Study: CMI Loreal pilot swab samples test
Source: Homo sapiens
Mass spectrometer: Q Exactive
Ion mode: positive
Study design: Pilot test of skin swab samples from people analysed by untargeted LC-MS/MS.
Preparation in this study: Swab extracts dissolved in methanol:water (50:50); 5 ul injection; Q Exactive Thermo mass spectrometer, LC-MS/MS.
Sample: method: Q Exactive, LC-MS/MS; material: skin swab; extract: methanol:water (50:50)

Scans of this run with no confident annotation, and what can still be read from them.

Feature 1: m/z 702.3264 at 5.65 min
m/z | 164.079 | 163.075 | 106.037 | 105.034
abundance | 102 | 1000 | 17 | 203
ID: Tentatively Di(propylene glycol) dibenzoate, CC(COCC(C)OC(=O)c1ccccc1)OC(=O)c1ccccc1 (C20H22O5, [2M+NH4]+). This ion alone may not settle the call.
Fragment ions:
- 105.034 C7H5O+
- 163.075 C10H11O2+

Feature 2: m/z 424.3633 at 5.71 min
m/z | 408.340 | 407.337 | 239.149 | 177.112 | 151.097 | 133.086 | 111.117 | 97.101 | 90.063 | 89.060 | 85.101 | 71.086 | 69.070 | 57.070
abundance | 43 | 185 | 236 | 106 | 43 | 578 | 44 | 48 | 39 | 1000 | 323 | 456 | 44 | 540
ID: [M+NH4]+ of C22H46O6; a weak lead is Laureth-5, CCCCCCCCCCCCOCCOCCOCCOCCOCCO or something close to it.
Fragment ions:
- 57.070 C4H9+
- 69.070 C5H9+
- 71.086 C5H11+
- 85.101 C6H13+
- 97.101 C7H13+
- 111.117 C8H15+
- 151.097 C6H15O4+
- 239.149 C10H23O6+
- 407.337 C22H47O6+
Possible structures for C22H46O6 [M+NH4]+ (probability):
- Laureth-5, CCCCCCCCCCCCOCCOCCOCCOCCOCCO: 0.69
- CCCCCC(C)CCCCCOCCOCCOCCOCCOCCO: 0.07
- CCCCCCCCC(C)CCOCCOCCOCCOCCOCCO: 0.06
- CCCCCCC(C)CCCCOCCOCCOCCOCCOCCO: 0.03
- something else: 0.15

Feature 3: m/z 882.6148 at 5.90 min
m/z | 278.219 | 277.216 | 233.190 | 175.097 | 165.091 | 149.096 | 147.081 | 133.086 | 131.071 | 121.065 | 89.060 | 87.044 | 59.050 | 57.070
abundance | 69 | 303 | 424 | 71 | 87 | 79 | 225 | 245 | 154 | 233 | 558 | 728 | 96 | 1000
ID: Ion formula probably C45H88NO15+.
Fragment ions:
- 57.070 C4H9+
- 59.050 C3H7O+
- 87.044 C4H7O2+
- 89.060 C4H9O2+
- 121.065 C8H9O+
- 131.071 C6H11O3+
- 133.086 C6H13O3+
- 147.081 C10H11O+
- 149.096 C10H13O+
- 165.091 C10H13O2+
- 175.097 C8H15O4+
- 233.190 C16H25O+
- 277.216 C18H29O2+

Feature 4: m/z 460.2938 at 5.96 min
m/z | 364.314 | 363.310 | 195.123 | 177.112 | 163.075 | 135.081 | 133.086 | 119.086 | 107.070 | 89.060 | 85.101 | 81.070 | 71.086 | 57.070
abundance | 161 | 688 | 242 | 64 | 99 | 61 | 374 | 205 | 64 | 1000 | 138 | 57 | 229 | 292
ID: [M+NH4]+ of C20H42O8S; a weak lead is CCCCCCCCCCCCOCCOCCOCCOCCOS(=O)(=O)O or something close to it. Class: Organic sulfuric acids and derivatives.
Fragment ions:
- 57.070 C4H9+
- 71.086 C5H11+
- 81.070 C6H9+
- 85.101 C6H13+
- 89.060 C4H9O2+
- 107.070 C4H11O3+
- 119.086 C9H11+
- 133.086 C6H13O3+
- 135.081 C9H11O+
- 163.075 C10H11O2+
- 177.112 C8H17O4+
- 195.123 C8H19O5+
- 363.310 C20H43O5+
Possible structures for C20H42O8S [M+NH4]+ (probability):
- CCCCCCCCCCCCOCCOCCOCCOCCOS(=O)(=O)O: 0.55
- something else: 0.45

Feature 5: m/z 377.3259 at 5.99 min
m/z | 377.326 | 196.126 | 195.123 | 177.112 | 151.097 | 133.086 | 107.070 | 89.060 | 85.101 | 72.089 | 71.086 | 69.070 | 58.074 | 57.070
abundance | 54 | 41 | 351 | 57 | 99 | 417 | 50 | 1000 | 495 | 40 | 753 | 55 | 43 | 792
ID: [M+H]+ of C21H44O5; a weak lead is 2-[2-[2-(2-tridecoxyethoxy)ethoxy]ethoxy]ethanol, CCCCCCCCCCCCCOCCOCCOCCOCCO or something close to it.
Fragment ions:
- 57.070 C4H9+
- 69.070 C5H9+
- 71.086 C5H11+
- 85.101 C6H13+
- 107.070 C4H11O3+
- 151.097 C6H15O4+
- 195.123 C8H19O5+
- 377.326 precursor
Possible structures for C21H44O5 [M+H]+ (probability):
- 2-[2-[2-(2-tridecoxyethoxy)ethoxy]ethoxy]ethanol, CCCCCCCCCCCCCOCCOCCOCCOCCO: 0.58
- something else: 0.42

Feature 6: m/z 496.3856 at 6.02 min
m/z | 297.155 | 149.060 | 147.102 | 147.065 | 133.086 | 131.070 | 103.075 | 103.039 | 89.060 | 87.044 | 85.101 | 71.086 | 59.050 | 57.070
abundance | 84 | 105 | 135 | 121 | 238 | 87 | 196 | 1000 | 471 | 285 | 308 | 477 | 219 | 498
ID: [M+NH4]+ of C25H50O8; a weak lead is CCCCCCCCCCCCCOCCOCCOCCOCCOCCOCC(=O)O or something close to it. Class: Carboxylic acids and derivatives.
Fragment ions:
- 57.070 C4H9+
- 59.050 C3H7O+
- 71.086 C5H11+
- 85.101 C6H13+
- 87.044 C4H7O2+
- 89.060 C4H9O2+
- 103.039 C4H7O3+
- 103.075 C5H11O2+
- 131.070 C6H11O3+
- 133.086 C6H13O3+
- 147.065 C6H11O4+
- 147.102 C7H15O3+
- 149.060 C9H9O2+
- 297.155 C12H25O8+
Possible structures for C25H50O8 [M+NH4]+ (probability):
- CCCCCCCCCCCCCOCCOCCOCCOCCOCCOCC(=O)O: 0.59
- something else: 0.41

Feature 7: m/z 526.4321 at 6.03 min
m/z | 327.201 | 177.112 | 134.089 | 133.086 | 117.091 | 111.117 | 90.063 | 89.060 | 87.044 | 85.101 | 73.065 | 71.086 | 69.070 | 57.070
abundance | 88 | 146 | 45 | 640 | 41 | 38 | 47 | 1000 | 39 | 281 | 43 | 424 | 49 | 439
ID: [M+NH4]+ of C27H56O8; a weak lead is CCCCCCCCCCCCCOCCOCCOCCOCCOCCOCCOCCO or something close to it. Class: Organooxygen compounds.
Fragment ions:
- 57.070 C4H9+
- 69.070 C5H9+
- 71.086 C5H11+
- 73.065 C4H9O+
- 85.101 C6H13+
- 117.091 C6H13O2+
- 327.201 C14H31O8+
Possible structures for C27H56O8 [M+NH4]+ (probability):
- CCCCCCCCCCCCCOCCOCCOCCOCCOCCOCCOCCO: 0.69
- CC(C)CCCCCCCCCCOCCOCCOCCOCCOCCOCCOCCO: 0.04
- something else: 0.27

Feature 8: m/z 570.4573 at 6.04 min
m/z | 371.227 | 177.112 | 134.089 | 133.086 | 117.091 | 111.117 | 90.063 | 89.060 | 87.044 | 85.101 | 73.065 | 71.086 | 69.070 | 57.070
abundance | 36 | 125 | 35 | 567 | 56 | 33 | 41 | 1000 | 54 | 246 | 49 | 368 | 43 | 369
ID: [M+NH4]+ of C29H60O9; a weak lead is CCCCCCCCCCCCCOCCOCCOCCOCCOCCOCCOCCOCCO or something close to it. Class: Organooxygen compounds.
Fragment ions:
- 57.070 C4H9+
- 69.070 C5H9+
- 71.086 C5H11+
- 73.065 C4H9O+
- 85.101 C6H13+
- 87.044 C4H7O2+
- 89.060 C4H9O2+
- 117.091 C6H13O2+
- 133.086 C6H13O3+
- 177.112 C8H17O4+
Possible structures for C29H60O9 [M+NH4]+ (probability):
- CCCCCCCCCCCCCOCCOCCOCCOCCOCCOCCOCCOCCO: 0.41
- CC(C)CCCCCCCCCCOCCOCCOCCOCCOCCOCCOCCOCCO: 0.10
- something else: 0.49

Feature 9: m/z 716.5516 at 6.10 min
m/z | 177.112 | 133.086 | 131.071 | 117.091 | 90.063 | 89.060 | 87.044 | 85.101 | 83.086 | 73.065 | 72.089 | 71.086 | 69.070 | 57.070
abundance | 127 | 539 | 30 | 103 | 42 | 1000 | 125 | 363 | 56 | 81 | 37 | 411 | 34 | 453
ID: [M+NH4]+ of C36H74O12; a weak lead is CCCCCCCCCCCCCCOCCOCCOCCOCCOCCOCCOCCOCCOCCOCCOCCO or something close to it. Class: Organooxygen compounds.
Fragment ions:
- 57.070 C4H9+
- 71.086 C5H11+
- 73.065 C4H9O+
- 83.086 C6H11+
- 85.101 C6H13+
- 87.044 C4H7O2+
- 89.060 C4H9O2+
- 117.091 C6H13O2+
- 133.086 C6H13O3+
- 177.112 C8H17O4+
Possible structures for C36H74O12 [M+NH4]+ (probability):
- CCCCCCCCCCCCCCOCCOCCOCCOCCOCCOCCOCCOCCOCCOCCOCCO: 0.57
- something else: 0.43

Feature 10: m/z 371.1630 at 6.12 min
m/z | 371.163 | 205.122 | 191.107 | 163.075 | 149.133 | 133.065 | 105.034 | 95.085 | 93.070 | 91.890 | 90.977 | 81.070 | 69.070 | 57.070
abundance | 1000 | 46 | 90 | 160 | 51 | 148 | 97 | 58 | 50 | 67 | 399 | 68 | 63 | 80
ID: Ion formula probably C25H23O3+. Possibly formed in the source.
Fragment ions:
- 57.070 C4H9+
- 69.070 C5H9+
- 81.070 C6H9+
- 93.070 C7H9+
- 95.085 C7H11+
- 105.034 C7H5O+
- 133.065 C9H9O+
- 163.075 C10H11O2+
- 191.107 C12H15O2+
- 205.122 C13H17O2+
- 371.163 precursor

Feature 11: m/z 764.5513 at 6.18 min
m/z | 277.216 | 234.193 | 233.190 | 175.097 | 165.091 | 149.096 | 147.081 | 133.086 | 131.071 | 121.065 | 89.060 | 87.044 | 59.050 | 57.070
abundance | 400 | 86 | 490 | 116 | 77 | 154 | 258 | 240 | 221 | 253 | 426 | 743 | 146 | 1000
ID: Likely formula C40H74O12 ([M+NH4]+, ion C40H78NO12+).
Fragment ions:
- 57.070 C4H9+
- 59.050 C3H7O+
- 87.044 C4H7O2+
- 89.060 C4H9O2+
- 121.065 C8H9O+
- 131.071 C6H11O3+
- 133.086 C6H13O3+
- 147.081 C10H11O+
- 149.096 C10H13O+
- 165.091 C10H13O2+
- 175.097 C8H15O4+
- 233.190 C16H25O+
- 277.216 C18H29O2+
Possible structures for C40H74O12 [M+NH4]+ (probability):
- CCCCOCCOCCOCCOCCOCCOCCOCCOCCOCCOCCOCCOc1ccc(C(C)(C)CC(C)(C)C)cc1 (in silico): 0.06
- CCCCCCCCc1ccc(OCCOCCOCCOCCOCCOCCOCCOCCOCCOCCOCCOCCCC)cc1: 0.04
- CC(C)(C)CC(C)(C)c1ccc(OCCOCCOCCOCCOCCOCCOCCOCCOCCOCCOCCOC(C)(C)C)cc1 (in silico): 0.04
- something else: 0.86

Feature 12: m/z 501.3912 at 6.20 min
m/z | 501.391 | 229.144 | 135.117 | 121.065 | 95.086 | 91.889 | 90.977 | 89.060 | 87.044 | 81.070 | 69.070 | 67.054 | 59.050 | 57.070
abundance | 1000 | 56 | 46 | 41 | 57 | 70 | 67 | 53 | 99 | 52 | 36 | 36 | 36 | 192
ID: Fragments with one fitting formula: 135.117 C10H15+, 121.065 C8H9O+, 95.086 C7H11+, 89.060 C4H9O2+, 87.044 C4H7O2+, 81.070 C6H9+, 69.070 C5H9+, 67.054 C5H7+, 59.050 C3H7O+, 57.070 C4H9+. Possible markers: 89.060 (polyethylene glycol unit). No formula scored well. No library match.

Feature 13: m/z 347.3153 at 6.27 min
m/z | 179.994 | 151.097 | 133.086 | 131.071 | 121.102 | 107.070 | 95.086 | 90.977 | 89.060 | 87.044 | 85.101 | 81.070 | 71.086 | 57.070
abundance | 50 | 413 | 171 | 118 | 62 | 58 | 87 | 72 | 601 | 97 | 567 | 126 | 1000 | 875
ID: [M+H]+ of C20H42O4; a weak lead is 2-[2-(2-tetradecoxyethoxy)ethoxy]ethanol, CCCCCCCCCCCCCCOCCOCCOCCO or something close to it.
Fragment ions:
- 57.070 C4H9+
- 71.086 C5H11+
- 81.070 C6H9+
- 85.101 C6H13+
- 87.044 C4H7O2+
- 95.086 C7H11+
- 107.070 C4H11O3+
- 121.102 C9H13+
- 131.071 C6H11O3+
- 151.097 C6H15O4+
Possible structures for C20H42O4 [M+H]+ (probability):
- 2-[2-(2-tetradecoxyethoxy)ethoxy]ethanol, CCCCCCCCCCCCCCOCCOCCOCCO: 0.68
- something else: 0.32

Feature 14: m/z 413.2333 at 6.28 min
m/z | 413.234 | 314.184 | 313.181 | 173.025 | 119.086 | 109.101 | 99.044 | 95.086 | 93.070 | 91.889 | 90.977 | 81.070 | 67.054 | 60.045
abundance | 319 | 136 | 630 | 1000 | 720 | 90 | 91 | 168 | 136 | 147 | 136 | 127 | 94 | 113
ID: Fragments with one fitting formula: 119.086 C9H11+, 109.101 C8H13+, 99.044 C5H7O2+, 95.086 C7H11+, 93.070 C7H9+, 81.070 C6H9+, 67.054 C5H7+, 60.045 C2H6NO+. No formula scored well. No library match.

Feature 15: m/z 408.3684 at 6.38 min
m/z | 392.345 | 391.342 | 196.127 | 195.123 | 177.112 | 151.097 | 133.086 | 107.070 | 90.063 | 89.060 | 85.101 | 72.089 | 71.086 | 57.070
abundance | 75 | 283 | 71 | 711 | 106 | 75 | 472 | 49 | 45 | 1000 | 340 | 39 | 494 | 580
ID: [M+NH4]+ of C22H46O5; a weak lead is 2-[2-[2-(2-tetradecoxyethoxy)ethoxy]ethoxy]ethanol, CCCCCCCCCCCCCCOCCOCCOCCOCCO or something close to it. Class: Organooxygen compounds.
Fragment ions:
- 57.070 C4H9+
- 71.086 C5H11+
- 85.101 C6H13+
- 107.070 C4H11O3+
- 151.097 C6H15O4+
- 195.123 C8H19O5+
- 391.342 C22H47O5+
Possible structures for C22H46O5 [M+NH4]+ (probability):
- 2-[2-[2-(2-tetradecoxyethoxy)ethoxy]ethoxy]ethanol, CCCCCCCCCCCCCCOCCOCCOCCOCCO: 0.69
- something else: 0.31

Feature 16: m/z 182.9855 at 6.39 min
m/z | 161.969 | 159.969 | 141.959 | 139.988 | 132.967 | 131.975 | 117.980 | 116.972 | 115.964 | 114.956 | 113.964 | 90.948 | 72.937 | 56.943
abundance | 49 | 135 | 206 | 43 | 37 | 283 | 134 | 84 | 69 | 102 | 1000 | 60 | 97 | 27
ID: Likely inorganic or metal-containing ion.

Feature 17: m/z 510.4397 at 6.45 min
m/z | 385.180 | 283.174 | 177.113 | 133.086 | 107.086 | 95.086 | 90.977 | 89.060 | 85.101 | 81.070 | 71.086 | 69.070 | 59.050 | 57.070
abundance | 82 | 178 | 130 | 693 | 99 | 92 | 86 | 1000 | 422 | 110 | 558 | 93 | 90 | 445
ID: Fragments with one fitting formula: 133.086 C6H13O3+, 107.086 C8H11+, 95.086 C7H11+, 89.060 C4H9O2+, 85.101 C6H13+, 81.070 C6H9+, 71.086 C5H11+, 69.070 C5H9+, 59.050 C3H7O+, 57.070 C4H9+. Possible markers: 133.086 (polyethylene glycol unit), 89.060 (polyethylene glycol unit). No formula scored well. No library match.

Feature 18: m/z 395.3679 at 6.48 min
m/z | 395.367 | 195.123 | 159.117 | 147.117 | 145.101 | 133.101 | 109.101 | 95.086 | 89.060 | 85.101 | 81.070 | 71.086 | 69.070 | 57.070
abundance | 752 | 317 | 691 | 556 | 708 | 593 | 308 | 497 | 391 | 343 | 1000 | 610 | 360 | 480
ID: Likely formula C29H50O2 ([M+H-2H2O]+, ion C29H47+).
Fragment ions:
- 57.070 C4H9+
- 69.070 C5H9+
- 71.086 C5H11+
- 81.070 C6H9+
- 85.101 C6H13+
- 95.086 C7H11+
- 109.101 C8H13+
- 133.101 C10H13+
- 145.101 C11H13+
- 147.117 C11H15+
- 159.117 C12H15+
- 395.367 precursor

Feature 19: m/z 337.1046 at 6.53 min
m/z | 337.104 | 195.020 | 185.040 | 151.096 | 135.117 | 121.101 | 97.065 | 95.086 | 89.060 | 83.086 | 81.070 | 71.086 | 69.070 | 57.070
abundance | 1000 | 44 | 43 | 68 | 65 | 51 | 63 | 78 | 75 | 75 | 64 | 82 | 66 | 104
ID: [M+Na]+ of C18H18O5, probably Diethylene glycol dibenzoate, O=C(OCCOCCOC(=O)c1ccccc1)c1ccccc1. This ion alone may not settle the call.
Fragment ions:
- 57.070 C4H9+
- 69.070 C5H9+
- 71.086 C5H11+
- 81.070 C6H9+
- 83.086 C6H11+
- 95.086 C7H11+
- 97.065 C6H9O+
- 121.101 C9H13+
- 135.117 C10H15+
- 337.104 precursor

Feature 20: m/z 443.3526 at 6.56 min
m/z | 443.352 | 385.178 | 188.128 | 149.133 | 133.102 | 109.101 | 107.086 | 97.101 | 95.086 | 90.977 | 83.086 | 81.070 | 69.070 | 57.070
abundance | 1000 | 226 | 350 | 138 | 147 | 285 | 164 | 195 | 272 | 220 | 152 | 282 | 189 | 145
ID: Composition C29H47O3+; not identified further. This scan alone may not settle the call.
Fragment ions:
- 57.070 C4H9+
- 69.070 C5H9+
- 81.070 C6H9+
- 83.086 C6H11+
- 95.086 C7H11+
- 97.101 C7H13+
- 107.086 C8H11+
- 109.101 C8H13+
- 133.102 C10H13+
- 149.133 C11H17+
- 443.352 precursor

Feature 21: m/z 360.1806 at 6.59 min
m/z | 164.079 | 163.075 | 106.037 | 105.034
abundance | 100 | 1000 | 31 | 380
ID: [M+NH4]+ of C20H22O5; probably Di(propylene glycol) dibenzoate, CC(COCC(C)OC(=O)c1ccccc1)OC(=O)c1ccccc1 or a near isomer.
Fragment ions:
- 105.034 C7H5O+
- 163.075 C10H11O2+
Possible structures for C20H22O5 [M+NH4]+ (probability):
- Di(propylene glycol) dibenzoate, CC(COCC(C)OC(=O)c1ccccc1)OC(=O)c1ccccc1: 0.43
- 2-(2-benzoyloxypropoxy)propyl benzoate, CC(COC(=O)c1ccccc1)OCC(C)OC(=O)c1ccccc1: 0.14
- 2-(1-benzoyloxypropan-2-yloxy)propyl benzoate, CC(COC(=O)c1ccccc1)OC(C)COC(=O)c1ccccc1: 0.06
- 3-(3-benzoyloxypropoxy)propyl benzoate, O=C(OCCCOCCCOC(=O)c1ccccc1)c1ccccc1: 0.04
- something else: 0.33

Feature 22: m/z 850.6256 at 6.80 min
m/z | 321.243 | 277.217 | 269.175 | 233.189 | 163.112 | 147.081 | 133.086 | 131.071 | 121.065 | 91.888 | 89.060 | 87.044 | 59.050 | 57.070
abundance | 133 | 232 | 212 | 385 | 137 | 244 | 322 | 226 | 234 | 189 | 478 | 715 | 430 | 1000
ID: Fragments with one fitting formula: 163.112 C11H15O+, 133.086 C6H13O3+, 131.071 C6H11O3+, 121.065 C8H9O+, 89.060 C4H9O2+, 87.044 C4H7O2+, 59.050 C3H7O+, 57.070 C4H9+. Possible markers: 133.086 (polyethylene glycol unit), 89.060 (polyethylene glycol unit). No formula scored well. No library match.

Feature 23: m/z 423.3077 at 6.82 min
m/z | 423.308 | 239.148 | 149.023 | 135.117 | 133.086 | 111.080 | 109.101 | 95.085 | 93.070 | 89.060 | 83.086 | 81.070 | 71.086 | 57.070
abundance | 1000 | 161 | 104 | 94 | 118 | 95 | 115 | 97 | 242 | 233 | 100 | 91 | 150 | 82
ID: Fragments with one fitting formula: 135.117 C10H15+, 133.086 C6H13O3+, 111.080 C7H11O+, 109.101 C8H13+, 95.085 C7H11+, 93.070 C7H9+, 89.060 C4H9O2+, 83.086 C6H11+, 81.070 C6H9+, 71.086 C5H11+, 57.070 C4H9+. Possible markers: 133.086 (polyethylene glycol unit), 89.060 (polyethylene glycol unit). No formula scored well. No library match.

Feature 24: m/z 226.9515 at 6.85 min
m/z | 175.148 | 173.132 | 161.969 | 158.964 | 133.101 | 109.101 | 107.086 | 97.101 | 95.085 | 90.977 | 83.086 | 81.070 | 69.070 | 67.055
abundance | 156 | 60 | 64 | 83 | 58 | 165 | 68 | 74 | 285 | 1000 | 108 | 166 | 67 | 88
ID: Probably not a sample metabolite as such: salt cluster ion, C3HO4F3Na3+.

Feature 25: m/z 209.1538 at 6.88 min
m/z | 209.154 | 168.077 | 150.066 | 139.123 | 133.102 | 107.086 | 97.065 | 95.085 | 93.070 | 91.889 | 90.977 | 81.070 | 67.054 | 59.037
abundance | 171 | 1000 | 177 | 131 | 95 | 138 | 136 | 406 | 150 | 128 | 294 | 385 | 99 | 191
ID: Ion formula probably C13H21O2+. Much of the strong signal is not assigned to this ion.

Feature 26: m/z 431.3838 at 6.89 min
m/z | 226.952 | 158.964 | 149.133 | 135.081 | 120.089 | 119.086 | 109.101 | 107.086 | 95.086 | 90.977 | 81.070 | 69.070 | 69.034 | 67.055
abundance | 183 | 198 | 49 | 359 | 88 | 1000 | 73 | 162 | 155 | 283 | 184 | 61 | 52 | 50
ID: Fragments with one fitting formula: 135.081 C9H11O+, 119.086 C9H11+, 109.101 C8H13+, 107.086 C8H11+, 95.086 C7H11+, 81.070 C6H9+, 69.070 C5H9+, 69.034 C4H5O+, 67.055 C5H7+. Ranked ion formulas (unconfirmed): C24H51N2O4+ (80% of fragment height). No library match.

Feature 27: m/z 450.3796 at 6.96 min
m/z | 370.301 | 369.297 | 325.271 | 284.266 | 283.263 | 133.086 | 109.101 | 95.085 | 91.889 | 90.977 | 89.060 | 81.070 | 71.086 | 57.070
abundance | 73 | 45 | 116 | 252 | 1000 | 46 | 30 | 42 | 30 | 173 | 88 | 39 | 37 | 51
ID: Composition C24H52NO6+; not identified further. Much of the strong signal is not assigned to this ion.

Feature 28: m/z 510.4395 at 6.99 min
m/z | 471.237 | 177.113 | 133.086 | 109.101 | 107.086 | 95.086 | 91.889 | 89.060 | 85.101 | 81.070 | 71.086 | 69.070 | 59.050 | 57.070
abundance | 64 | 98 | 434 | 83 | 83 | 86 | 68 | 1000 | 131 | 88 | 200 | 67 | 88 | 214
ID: Fragments with one fitting formula: 133.086 C6H13O3+, 109.101 C8H13+, 107.086 C8H11+, 95.086 C7H11+, 89.060 C4H9O2+, 85.101 C6H13+, 81.070 C6H9+, 71.086 C5H11+, 69.070 C5H9+, 57.070 C4H9+. Possible markers: 133.086 (polyethylene glycol unit), 89.060 (polyethylene glycol unit). No formula scored well. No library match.

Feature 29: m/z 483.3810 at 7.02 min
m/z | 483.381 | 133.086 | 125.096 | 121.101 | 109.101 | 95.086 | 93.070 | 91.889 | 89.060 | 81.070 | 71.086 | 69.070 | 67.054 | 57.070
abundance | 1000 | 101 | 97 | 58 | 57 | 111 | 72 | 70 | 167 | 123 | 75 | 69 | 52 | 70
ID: Ion formula probably C30H52NaO3+.
Fragment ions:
- 57.070 C4H9+
- 67.054 C5H7+
- 69.070 C5H9+
- 71.086 C5H11+
- 81.070 C6H9+
- 93.070 C7H9+
- 95.086 C7H11+
- 109.101 C8H13+
- 121.101 C9H13+
- 125.096 C8H13O+
- 483.381 precursor
